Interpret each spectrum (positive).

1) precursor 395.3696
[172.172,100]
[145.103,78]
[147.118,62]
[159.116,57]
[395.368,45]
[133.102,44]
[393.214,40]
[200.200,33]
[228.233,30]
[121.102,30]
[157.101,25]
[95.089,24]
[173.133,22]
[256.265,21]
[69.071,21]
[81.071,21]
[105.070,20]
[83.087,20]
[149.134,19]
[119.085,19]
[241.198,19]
Ion formula probably C29H47+. This scan alone may not settle the call. Estimated probability 0.73. Retention time: 620 s.
Peak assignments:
- 395.368 = C29H47+ precursor
- 241.198 = C18H25+ (loss of C11H22)
- 173.133 = C13H17+
- 157.101 = C12H13+
- 149.134 = C11H17+
- 147.118 = C11H15+
- 145.103 = C11H13+
- 133.102 = C10H13+
- 121.102 = C9H13+
- 119.085 = C9H11+
- 105.070 = C8H9+
- 83.087 = C6H11+
- 81.071 = C6H9+
- 69.071 = C5H9+

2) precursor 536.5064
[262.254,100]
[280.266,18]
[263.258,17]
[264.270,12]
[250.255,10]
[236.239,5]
Tentatively the lipid Cer 34:2;O2 (C34H65NO3, [M+H]+). Estimated probability 0.54. Retention time: 623 s.
Peak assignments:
- 280.266 = C18H34NO+
- 264.270 = C18H34N+
- 262.254 = C18H32N+
- 250.255 = C17H32N+
- 236.239 = C16H30N+

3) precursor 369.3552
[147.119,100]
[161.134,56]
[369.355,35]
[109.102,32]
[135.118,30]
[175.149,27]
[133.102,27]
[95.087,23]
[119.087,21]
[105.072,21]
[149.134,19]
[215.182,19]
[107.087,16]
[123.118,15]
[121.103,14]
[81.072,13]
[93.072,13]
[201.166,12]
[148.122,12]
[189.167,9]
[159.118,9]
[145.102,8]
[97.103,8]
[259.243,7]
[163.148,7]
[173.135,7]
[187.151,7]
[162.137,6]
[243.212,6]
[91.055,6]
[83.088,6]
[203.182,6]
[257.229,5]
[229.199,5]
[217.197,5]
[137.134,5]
Ion formula probably C27H45+. This scan alone may not settle the call. Estimated probability 0.85. Retention time: 627 s.
Peak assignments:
- 369.355 = C27H45+ precursor
- 259.243 = C19H31+ (loss of C8H14)
- 257.229 = C19H29+ (loss of C8H16)
- 243.212 = C18H27+ (loss of C9H18)
- 217.197 = C16H25+ (loss of C11H20)
- 215.182 = C16H23+ (loss of C11H22)
- 203.182 = C15H23+ (loss of C12H22)
- 201.166 = C15H21+ (loss of C12H24)
- 187.151 = C14H19+ (loss of C13H26)
- 175.149 = C13H19+ (loss of C14H26)
- 163.148 = C12H19+
- 161.134 = C12H17+
- 159.118 = C12H15+
- 149.134 = C11H17+
- 147.119 = C11H15+
- 145.102 = C11H13+
- 137.134 = C10H17+
- 135.118 = C10H15+
- 133.102 = C10H13+
- 123.118 = C9H15+
- 121.103 = C9H13+
- 119.087 = C9H11+
- 109.102 = C8H13+
- 107.087 = C8H11+
- 105.072 = C8H9+
- 97.103 = C7H13+
- 95.087 = C7H11+
- 91.055 = C7H7+
- 81.072 = C6H9+

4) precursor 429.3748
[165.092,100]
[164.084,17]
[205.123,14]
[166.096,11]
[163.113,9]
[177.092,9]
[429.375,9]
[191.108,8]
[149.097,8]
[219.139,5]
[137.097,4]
Ion C29H49O2+, likely [M+H]+ of C29H48O2; structure open. Likely class: Prenol lipids. Estimated probability 0.74. Retention time: 639 s.
Peak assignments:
- 429.375 = C29H49O2+ precursor
- 219.139 = C14H19O2+
- 205.123 = C13H17O2+
- 191.108 = C12H15O2+
- 177.092 = C11H13O2+
- 165.092 = C10H13O2+
- 163.113 = C11H15O+
- 149.097 = C10H13O+
- 137.097 = C9H13O+
Candidates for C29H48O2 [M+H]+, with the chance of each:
- C=C(C)CCCC(C)CCCC(C)CCCC1(C)CCc2c(C)c(O)c(C)c(C)c2O1 30%
- C=C(C)C(CCC(C)CCCC(C)C)CCC1(C)CCc2c(C)c(O)c(C)c(C)c2O1 3%
- something else 67%

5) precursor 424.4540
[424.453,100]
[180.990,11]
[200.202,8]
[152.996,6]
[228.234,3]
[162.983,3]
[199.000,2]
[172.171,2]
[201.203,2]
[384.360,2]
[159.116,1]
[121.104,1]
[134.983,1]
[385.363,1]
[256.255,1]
Composition C28H58NO+; not identified further. This scan alone may not settle the call. Retention time: 653 s.

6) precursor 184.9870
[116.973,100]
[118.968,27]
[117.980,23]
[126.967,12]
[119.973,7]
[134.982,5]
Likely inorganic or metal-containing ion. Estimated probability 0.80. Retention time: 660 s.

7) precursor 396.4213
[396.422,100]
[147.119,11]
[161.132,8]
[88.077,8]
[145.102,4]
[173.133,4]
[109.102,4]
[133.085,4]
Ion formula probably C26H54NO+. This scan alone may not settle the call. Retention time: 663 s.

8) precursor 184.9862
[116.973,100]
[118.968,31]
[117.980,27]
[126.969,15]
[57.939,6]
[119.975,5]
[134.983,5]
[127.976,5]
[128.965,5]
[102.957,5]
Likely inorganic or metal-containing ion. Estimated probability 0.80. Retention time: 668 s.

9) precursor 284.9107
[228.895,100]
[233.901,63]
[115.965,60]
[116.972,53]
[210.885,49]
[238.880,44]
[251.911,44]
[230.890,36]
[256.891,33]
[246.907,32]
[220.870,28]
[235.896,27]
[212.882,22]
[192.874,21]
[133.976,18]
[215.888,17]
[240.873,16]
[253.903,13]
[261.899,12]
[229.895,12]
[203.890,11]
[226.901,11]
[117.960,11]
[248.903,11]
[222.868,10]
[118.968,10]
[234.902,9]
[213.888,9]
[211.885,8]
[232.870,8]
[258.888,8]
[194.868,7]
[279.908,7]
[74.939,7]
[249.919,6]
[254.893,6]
Likely inorganic or metal-containing ion. Estimated probability 0.80. Retention time: 669 s.

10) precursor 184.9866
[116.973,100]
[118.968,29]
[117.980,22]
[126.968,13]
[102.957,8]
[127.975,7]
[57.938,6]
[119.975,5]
Likely inorganic or metal-containing ion. Estimated probability 0.80. Retention time: 671 s.

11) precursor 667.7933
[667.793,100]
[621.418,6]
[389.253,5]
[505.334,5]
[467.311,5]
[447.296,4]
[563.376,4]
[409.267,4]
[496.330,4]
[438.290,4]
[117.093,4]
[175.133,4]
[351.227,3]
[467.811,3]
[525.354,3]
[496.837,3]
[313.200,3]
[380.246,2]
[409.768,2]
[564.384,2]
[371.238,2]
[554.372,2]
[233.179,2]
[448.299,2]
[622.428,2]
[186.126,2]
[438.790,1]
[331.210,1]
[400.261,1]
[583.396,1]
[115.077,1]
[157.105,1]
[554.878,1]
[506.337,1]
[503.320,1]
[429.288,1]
Fragments with one fitting formula: 117.093 C6H13O2+, 115.077 C6H11O2+. No confident formula. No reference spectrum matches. Retention time: 680 s.

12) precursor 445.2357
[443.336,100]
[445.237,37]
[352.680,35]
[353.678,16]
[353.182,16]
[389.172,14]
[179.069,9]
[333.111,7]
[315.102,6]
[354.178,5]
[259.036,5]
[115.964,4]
Ion formula probably C20H39NaO7P+. This scan alone may not settle the call. Much of the strong signal is not assigned to this ion. Retention time: 684 s.

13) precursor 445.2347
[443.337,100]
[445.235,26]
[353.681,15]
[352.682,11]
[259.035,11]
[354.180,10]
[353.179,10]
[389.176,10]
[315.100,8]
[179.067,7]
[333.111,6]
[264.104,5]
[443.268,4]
Ion formula probably C20H39NaO7P+. This ion alone may not settle the call. Much of the strong signal is not assigned to this ion. Retention time: 684 s.

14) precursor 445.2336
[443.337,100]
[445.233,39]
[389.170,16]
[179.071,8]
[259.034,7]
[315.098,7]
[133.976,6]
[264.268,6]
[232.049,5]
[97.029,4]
Ion formula probably C20H39NaO7P+. Much of the strong signal is not assigned to this ion. Retention time: 697 s.

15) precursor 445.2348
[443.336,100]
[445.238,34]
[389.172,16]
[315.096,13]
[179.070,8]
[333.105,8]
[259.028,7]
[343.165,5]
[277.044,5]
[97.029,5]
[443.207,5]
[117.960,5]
Ion formula probably C20H39NaO7P+. Much of the strong signal is not assigned to this ion. Retention time: 703 s.

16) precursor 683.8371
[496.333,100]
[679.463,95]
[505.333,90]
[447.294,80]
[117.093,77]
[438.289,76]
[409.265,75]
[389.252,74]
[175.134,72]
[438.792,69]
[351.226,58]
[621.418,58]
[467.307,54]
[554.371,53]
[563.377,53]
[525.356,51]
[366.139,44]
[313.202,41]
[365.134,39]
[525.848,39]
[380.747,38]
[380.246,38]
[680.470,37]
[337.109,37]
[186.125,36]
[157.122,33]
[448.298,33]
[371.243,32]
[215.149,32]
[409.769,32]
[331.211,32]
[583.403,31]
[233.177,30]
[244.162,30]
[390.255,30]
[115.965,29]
Fragments with one fitting formula: 117.093 C6H13O2+. No confident formula. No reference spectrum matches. Retention time: 703 s.

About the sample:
Organism or sample type: Homo sapiens
Mass spectrometer: maXis
Preparation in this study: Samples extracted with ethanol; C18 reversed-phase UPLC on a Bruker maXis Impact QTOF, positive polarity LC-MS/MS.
Clinical group: healthy late preterm infant
Method: C18 RP-UPLC maXis Impact positive mode
Material: feces
